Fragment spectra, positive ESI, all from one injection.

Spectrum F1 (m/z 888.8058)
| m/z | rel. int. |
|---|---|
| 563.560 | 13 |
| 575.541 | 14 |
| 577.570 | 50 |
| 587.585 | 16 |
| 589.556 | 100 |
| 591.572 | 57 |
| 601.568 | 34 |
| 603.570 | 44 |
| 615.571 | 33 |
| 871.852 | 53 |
Best ion formula, uncertain: C56H106NO6+. Eluted at 1691 s.

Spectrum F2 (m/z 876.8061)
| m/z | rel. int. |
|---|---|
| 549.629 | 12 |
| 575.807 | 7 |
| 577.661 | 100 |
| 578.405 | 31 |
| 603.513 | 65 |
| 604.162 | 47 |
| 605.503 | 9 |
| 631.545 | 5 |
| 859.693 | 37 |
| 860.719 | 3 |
Best ion formula, uncertain: C55H106NO6+. Much of the strong signal is not assigned to this ion. Eluted at 1693 s.

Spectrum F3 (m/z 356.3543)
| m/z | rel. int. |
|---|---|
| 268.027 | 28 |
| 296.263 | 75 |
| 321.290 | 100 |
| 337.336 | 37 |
Ion formula C22H46NO2+; adduct and structure open. Much of the strong signal is not assigned to this ion. Eluted at 1694 s.

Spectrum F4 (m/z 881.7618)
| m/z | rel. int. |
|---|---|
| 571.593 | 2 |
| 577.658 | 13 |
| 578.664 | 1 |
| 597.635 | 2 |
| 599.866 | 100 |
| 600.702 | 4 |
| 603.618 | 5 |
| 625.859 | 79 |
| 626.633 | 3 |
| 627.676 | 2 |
Ion formula C55H102NaO6+; adduct and structure open. This scan alone may not settle the call. Much of the strong signal is not assigned to this ion. Eluted at 1694 s.

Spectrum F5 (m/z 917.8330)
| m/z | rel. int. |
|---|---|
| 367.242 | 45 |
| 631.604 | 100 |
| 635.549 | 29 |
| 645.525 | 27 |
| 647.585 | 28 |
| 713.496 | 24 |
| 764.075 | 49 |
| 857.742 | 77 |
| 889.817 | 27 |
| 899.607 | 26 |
Best ion formula, uncertain: C57H109N2O6+. This ion alone may not settle the call. Eluted at 1695 s.

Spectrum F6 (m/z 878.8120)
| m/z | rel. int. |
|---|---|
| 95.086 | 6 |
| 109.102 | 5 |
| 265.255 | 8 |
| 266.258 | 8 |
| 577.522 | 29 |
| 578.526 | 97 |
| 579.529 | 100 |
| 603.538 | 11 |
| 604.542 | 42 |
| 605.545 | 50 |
Best ion formula, uncertain: C55H106NO6+. The selected precursor is its M+2 isotope peak. Eluted at 1696 s.

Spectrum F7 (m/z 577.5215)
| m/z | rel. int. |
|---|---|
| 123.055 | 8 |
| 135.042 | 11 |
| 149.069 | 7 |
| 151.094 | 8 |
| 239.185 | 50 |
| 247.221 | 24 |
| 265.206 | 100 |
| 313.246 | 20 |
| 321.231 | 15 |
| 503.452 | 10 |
Best ion formula, uncertain: C37H69O4+. This scan alone may not settle the call. Much of the strong signal is not assigned to this ion. Eluted at 1698 s.

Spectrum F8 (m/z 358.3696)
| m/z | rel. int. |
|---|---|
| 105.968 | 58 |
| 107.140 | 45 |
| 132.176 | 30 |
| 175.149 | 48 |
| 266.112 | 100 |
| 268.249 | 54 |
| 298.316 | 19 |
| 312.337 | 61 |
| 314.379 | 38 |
Best ion formula, uncertain: C22H48NO2+. Eluted at 1700 s.

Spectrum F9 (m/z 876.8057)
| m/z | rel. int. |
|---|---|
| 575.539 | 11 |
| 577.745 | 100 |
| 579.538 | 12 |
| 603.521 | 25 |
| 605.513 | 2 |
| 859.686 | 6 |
Best ion formula, uncertain: C55H106NO6+. Eluted at 1701 s.

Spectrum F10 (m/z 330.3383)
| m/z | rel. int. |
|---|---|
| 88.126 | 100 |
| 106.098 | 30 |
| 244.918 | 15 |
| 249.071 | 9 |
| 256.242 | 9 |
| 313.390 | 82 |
Ion formula C20H44NO2+; adduct and structure open. Much of the strong signal is not assigned to this ion. Eluted at 1702 s.

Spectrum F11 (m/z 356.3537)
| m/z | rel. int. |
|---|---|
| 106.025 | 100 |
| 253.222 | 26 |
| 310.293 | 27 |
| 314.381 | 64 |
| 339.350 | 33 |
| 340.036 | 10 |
Likely formula C22H45NO2 ([M+H]+, ion C22H46NO2+). Much of the strong signal is not assigned to this ion. Eluted at 1703 s.

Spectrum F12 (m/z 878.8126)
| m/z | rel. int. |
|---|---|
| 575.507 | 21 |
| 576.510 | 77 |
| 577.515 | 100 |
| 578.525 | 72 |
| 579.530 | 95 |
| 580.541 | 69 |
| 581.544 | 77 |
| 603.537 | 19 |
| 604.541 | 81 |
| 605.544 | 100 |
Ion formula C55H106NO6+; adduct and structure open. The selected precursor is its M+2 isotope peak. Eluted at 1704 s.

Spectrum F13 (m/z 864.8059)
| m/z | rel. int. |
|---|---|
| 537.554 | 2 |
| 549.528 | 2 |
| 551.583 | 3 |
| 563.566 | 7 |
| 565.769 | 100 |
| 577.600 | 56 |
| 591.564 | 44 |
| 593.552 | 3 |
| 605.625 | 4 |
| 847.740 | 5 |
Best ion formula, uncertain: C54H106NO6+. Eluted at 1706 s.

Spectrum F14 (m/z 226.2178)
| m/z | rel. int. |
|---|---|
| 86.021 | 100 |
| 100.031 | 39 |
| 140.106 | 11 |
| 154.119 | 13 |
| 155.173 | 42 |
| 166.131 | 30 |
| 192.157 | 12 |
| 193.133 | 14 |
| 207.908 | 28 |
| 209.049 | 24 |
Best ion formula, uncertain: C14H28NO+. This scan alone may not settle the call. Much of the strong signal is not assigned to this ion. Eluted at 1707 s.

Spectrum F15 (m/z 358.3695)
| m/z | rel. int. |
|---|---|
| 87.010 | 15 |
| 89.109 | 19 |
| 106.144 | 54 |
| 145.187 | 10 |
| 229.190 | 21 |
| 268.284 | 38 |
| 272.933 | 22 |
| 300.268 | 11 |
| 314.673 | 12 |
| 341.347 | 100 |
Best ion formula, uncertain: C22H48NO2+. Eluted at 1709 s.

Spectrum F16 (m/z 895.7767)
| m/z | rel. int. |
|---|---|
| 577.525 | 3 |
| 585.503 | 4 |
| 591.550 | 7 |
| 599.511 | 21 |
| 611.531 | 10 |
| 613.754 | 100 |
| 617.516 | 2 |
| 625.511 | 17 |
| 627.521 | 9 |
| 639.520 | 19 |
Ion formula C56H104NaO6+; adduct and structure open. This scan alone may not settle the call. Eluted at 1710 s.

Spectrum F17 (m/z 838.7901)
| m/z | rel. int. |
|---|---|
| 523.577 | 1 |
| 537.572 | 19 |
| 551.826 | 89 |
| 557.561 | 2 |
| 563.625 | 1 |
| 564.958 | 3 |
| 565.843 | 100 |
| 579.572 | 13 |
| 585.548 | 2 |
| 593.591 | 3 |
Ion formula C52H104NO6+; adduct and structure open. Much of the strong signal is not assigned to this ion. Eluted at 1712 s.

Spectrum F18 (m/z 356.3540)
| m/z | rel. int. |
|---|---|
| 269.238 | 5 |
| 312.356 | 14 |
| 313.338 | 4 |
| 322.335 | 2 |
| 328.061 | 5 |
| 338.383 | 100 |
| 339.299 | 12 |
Ion formula C22H46NO2+; adduct and structure open. Much of the strong signal is not assigned to this ion. Eluted at 1713 s.

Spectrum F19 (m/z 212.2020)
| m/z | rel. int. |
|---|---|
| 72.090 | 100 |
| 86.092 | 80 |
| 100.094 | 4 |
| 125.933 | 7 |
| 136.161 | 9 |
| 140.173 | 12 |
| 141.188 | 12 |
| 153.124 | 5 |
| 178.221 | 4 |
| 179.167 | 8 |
Best ion formula, uncertain: C13H26NO+. Much of the strong signal is not assigned to this ion. Eluted at 1714 s.

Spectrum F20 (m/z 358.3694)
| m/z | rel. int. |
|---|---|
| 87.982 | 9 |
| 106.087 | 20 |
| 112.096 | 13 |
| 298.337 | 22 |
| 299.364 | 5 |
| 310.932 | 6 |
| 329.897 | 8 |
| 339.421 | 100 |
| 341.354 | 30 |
Best ion formula, uncertain: C22H48NO2+. Eluted at 1718 s.

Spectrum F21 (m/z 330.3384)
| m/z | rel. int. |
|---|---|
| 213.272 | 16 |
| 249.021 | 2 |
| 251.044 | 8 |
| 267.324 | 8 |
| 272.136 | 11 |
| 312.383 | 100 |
Best ion formula, uncertain: C20H44NO2+. Much of the strong signal is not assigned to this ion. Eluted at 1720 s.

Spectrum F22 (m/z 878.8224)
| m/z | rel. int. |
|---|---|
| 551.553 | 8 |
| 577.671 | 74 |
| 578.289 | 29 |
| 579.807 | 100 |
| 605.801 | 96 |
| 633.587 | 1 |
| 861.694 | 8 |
Best ion formula, uncertain: C55H108NO6+. Eluted at 1722 s.

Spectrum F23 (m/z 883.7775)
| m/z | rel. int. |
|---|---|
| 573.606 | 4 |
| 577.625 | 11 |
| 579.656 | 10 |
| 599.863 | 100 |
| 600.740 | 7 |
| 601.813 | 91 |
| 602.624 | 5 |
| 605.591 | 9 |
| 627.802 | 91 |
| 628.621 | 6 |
Ion formula C55H104NaO6+; adduct and structure open. This scan alone may not settle the call. Much of the strong signal is not assigned to this ion. Eluted at 1723 s.

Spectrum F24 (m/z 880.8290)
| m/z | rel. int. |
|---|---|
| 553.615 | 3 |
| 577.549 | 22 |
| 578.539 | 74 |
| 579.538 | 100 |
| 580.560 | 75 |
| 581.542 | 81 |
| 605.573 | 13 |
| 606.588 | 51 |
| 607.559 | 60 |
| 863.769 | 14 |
Best ion formula, uncertain: C55H108NO6+. The selected precursor is its M+2 isotope peak. Eluted at 1724 s.

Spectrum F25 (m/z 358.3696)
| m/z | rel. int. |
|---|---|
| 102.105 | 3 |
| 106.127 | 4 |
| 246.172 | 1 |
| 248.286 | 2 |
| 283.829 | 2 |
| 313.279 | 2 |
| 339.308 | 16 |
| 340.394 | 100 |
Best ion formula, uncertain: C22H48NO2+. Eluted at 1728 s.

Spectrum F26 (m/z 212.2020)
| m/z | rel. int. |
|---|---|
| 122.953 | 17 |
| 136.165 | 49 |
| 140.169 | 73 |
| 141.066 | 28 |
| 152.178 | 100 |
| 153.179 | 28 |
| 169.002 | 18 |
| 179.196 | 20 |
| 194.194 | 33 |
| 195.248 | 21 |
Best ion formula, uncertain: C13H26NO+. Much of the strong signal is not assigned to this ion. Eluted at 1728 s.

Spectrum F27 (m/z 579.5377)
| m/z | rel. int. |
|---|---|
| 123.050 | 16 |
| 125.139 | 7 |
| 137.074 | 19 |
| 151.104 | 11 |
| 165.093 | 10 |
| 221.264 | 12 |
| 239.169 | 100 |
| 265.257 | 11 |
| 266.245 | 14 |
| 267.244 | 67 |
Ion formula C37H71O4+; adduct and structure open. This scan alone may not settle the call. Much of the strong signal is not assigned to this ion. Eluted at 1729 s.

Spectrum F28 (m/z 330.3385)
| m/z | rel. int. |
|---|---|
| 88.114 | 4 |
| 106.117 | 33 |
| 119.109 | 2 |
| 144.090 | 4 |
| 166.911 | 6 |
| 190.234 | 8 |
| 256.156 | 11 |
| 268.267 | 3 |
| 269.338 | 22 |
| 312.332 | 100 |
Best ion formula, uncertain: C20H44NO2+. Eluted at 1730 s.

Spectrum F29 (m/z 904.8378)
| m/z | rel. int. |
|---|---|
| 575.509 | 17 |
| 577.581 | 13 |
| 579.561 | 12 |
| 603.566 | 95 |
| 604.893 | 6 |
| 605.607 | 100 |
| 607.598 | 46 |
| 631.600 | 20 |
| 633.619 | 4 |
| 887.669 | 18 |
Best ion formula, uncertain: C57H110NO6+. Eluted at 1730 s.

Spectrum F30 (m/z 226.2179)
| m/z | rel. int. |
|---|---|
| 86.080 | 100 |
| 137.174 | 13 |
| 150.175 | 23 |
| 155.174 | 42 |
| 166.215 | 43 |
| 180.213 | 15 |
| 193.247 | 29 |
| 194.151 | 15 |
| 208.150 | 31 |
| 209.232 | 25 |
Best ion formula, uncertain: C14H28NO+. This scan alone may not settle the call. Much of the strong signal is not assigned to this ion. Eluted at 1731 s.

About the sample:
Source: Homo sapiens
Mass spectrometer: LTQ Orbitrap Velos
Material: cells
Treatment: viral protein NSP9 plasmid
Strain: HEK293T
Time: 48 h
Data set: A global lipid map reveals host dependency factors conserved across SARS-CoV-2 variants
